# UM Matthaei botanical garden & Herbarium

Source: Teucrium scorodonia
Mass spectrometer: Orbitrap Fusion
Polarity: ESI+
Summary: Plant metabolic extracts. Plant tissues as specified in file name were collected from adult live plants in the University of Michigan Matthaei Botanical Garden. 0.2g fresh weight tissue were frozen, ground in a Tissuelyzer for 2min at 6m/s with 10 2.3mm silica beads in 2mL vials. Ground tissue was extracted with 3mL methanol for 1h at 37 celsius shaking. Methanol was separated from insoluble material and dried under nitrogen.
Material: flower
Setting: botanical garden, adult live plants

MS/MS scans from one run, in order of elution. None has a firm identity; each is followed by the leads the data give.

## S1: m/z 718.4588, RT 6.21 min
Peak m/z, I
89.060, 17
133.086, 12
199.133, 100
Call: Ion C33H68NO15+, likely [M+NH4]+ of C33H64O15; structure open. Confidence 0.74.

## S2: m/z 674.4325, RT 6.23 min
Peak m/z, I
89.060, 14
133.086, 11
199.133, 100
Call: Ion C31H64NO14+, likely [M+NH4]+ of C31H60O14; structure open. Confidence 0.76.

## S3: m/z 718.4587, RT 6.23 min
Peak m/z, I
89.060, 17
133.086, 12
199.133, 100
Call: Peaks explained: 199.133 C11H19O3+, 89.060 C4H9O2+. Ion C33H68NO15+, likely [M+NH4]+ of C33H64O15; structure open. Confidence 0.74.

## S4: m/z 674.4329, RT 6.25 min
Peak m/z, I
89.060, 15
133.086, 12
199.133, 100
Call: Ion C31H64NO14+, likely [M+NH4]+ of C31H60O14; structure open. Confidence 0.75.

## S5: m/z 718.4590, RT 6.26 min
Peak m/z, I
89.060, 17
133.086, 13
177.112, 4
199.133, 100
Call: Ion C33H68NO15+, likely [M+NH4]+ of C33H64O15; structure open. Confidence 0.73.

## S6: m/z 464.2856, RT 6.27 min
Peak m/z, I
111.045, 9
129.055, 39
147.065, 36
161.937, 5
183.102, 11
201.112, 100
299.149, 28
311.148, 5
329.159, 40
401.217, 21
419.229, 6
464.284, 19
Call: Best ion formula, uncertain: C22H42NO9+. The call may need more than this one scan. Confidence 0.63.

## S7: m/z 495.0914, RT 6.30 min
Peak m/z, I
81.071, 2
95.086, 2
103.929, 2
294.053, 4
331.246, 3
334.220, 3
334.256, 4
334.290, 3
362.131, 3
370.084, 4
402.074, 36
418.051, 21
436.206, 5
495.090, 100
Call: Low-mass fragments fit 95.086 C7H11+, 81.071 C6H9+.

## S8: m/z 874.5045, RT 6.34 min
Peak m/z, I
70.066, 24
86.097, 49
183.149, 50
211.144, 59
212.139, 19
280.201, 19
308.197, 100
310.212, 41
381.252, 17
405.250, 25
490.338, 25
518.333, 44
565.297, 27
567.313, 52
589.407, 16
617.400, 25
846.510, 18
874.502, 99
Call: Losses from the precursor: CO to 846.510. Low-mass fragments fit 86.097 C5H12N+, 70.066 C4H8N+.

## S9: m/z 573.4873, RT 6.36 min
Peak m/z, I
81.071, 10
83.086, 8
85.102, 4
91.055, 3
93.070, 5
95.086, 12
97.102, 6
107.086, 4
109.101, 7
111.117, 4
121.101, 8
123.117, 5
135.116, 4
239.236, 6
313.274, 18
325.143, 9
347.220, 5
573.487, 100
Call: Best ion formula, uncertain: C37H65O4+.

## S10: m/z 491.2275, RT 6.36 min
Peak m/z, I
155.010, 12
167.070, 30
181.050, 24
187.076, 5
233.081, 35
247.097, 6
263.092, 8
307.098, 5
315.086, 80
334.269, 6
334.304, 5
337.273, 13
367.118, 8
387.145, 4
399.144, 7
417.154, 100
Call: Best ion formula, uncertain: C26H35O9+. Confidence 0.51.

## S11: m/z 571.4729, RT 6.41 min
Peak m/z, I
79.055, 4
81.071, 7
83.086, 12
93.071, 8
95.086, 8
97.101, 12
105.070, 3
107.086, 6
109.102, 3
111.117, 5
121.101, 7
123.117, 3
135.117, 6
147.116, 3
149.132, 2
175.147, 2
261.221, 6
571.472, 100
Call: Best ion formula, uncertain: C37H63O4+.

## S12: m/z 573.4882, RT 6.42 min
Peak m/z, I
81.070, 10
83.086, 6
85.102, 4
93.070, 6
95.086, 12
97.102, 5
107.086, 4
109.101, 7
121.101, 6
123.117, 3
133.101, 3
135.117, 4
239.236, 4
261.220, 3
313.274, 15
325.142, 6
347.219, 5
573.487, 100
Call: Best ion formula, uncertain: C37H65O4+.

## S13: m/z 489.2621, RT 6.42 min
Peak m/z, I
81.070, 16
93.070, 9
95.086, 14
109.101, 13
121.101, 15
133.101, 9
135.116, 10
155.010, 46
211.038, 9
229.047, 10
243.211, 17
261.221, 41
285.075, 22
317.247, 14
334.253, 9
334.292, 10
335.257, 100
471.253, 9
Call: Best ion formula, uncertain: C24H42O8P+. Class: Glycerophospholipids. Confidence 0.79.

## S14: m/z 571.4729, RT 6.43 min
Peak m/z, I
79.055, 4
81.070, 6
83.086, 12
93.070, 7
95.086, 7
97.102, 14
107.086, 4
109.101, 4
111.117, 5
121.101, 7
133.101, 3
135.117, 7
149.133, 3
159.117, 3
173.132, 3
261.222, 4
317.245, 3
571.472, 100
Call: Assigned ions: 121.101 C9H13+, 97.102 C7H13+, 83.086 C6H11+. Best ion formula, uncertain: C37H63O4+.

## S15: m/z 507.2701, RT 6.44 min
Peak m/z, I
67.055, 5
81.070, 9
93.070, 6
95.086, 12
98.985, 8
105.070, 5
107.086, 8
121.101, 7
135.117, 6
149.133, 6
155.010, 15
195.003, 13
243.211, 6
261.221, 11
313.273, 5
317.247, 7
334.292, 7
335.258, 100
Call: Main product ions: 335.258 C21H35O3+, 155.010 C3H8O5P+, 95.086 C7H11+. Probably LPG 18:3, C24H43O9P, as [M+H]+. Confidence 0.78.

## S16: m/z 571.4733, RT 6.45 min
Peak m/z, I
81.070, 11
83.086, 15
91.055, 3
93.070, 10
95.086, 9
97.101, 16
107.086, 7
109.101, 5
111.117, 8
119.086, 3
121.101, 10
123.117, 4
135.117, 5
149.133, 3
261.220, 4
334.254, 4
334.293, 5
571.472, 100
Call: Best ion formula, uncertain: C37H63O4+.

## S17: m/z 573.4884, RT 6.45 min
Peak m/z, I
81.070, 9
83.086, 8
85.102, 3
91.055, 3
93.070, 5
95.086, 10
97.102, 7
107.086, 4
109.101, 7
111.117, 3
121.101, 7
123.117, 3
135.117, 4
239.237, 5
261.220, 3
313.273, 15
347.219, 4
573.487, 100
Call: Best ion formula, uncertain: C37H65O4+.

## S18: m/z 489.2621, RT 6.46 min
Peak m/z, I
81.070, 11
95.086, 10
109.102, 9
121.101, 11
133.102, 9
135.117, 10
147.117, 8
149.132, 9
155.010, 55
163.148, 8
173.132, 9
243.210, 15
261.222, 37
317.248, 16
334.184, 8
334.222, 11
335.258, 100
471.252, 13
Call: Losses from the precursor: H2O to 471.252. Assigned ions: 471.252 C24H40O7P+, 335.258 C21H35O3+, 317.248 C21H33O2+, 261.222 C18H29O+, 243.210 C18H27+, 155.010 C3H8O5P+. Best ion formula, uncertain: C24H42O8P+. Class: Glycerophospholipids. Confidence 0.79.

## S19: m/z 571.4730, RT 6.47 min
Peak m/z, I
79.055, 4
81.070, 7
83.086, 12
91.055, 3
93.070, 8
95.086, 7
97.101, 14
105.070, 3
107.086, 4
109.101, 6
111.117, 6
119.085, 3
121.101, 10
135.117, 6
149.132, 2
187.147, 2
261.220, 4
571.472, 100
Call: Main product ions: 121.101 C9H13+, 97.101 C7H13+, 83.086 C6H11+. Best ion formula, uncertain: C37H63O4+.

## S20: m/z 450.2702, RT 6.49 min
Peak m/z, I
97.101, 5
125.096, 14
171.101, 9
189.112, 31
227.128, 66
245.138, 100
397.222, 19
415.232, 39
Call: Losses from the precursor: H2O + NH3 to 415.232. Best ion formula, uncertain: C21H40NO9+.

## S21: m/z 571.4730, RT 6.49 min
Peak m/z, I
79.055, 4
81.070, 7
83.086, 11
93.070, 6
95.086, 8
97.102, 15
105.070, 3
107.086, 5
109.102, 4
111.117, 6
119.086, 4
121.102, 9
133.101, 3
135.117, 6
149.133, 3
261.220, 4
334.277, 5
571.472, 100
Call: Fragments: 121.102 C9H13+, 97.102 C7H13+, 83.086 C6H11+. Best ion formula, uncertain: C37H63O4+.

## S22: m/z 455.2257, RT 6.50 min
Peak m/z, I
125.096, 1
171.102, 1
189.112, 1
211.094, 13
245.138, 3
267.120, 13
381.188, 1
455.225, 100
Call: Best ion formula, uncertain: C21H36NaO9+.

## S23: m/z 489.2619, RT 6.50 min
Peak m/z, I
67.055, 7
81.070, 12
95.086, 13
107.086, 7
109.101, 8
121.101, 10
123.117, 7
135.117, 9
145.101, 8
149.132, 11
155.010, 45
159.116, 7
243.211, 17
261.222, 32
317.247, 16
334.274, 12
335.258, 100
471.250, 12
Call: Losses from the precursor: H2O to 471.250. Peaks explained: 335.258 C21H35O3+, 155.010 C3H8O5P+. Best ion formula, uncertain: C24H42O8P+. Class: Glycerophospholipids. Confidence 0.79.

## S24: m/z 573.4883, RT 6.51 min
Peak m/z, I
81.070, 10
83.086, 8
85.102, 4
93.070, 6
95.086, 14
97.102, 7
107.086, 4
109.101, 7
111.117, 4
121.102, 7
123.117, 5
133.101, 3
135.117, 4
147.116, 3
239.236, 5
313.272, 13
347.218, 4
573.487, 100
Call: Best ion formula, uncertain: C37H65O4+.

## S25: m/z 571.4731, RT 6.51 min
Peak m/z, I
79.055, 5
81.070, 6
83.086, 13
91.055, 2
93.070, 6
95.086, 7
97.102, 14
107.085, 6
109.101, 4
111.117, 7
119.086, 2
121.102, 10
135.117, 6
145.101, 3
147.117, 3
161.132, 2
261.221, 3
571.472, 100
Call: Assigned ions: 121.102 C9H13+, 97.102 C7H13+, 95.086 C7H11+, 83.086 C6H11+. Best ion formula, uncertain: C37H63O4+.
